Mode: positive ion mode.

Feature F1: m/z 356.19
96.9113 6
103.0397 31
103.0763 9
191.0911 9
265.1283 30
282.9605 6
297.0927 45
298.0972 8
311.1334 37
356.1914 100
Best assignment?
Small ions: 103.0763 C5H11O2+, 103.0397 C4H7O3+. Retention time: 10.0 min.

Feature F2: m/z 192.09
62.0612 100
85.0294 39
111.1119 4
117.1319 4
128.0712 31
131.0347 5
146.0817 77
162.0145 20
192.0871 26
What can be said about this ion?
No annotation. Retention time: 9.9 min.

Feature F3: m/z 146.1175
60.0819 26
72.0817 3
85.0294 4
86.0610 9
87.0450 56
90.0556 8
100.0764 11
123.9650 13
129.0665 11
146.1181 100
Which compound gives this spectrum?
Small ions: 100.0764 C5H10NO+, 90.0556 C3H8NO2+, 87.0450 C4H7O2+, 86.0610 C4H8NO+, 72.0817 C4H10N+. Retention time: 9.8 min.

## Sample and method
Species: Cellulomonas_sp
MS platform: Q Exactive
Preparation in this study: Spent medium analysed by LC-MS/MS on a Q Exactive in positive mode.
Strain: URHD0024
Material: spent medium
Treatment: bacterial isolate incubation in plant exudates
Method: Q Exactive, positive mode, LC-MS/MS
Project: Avena isolates exudates uptake
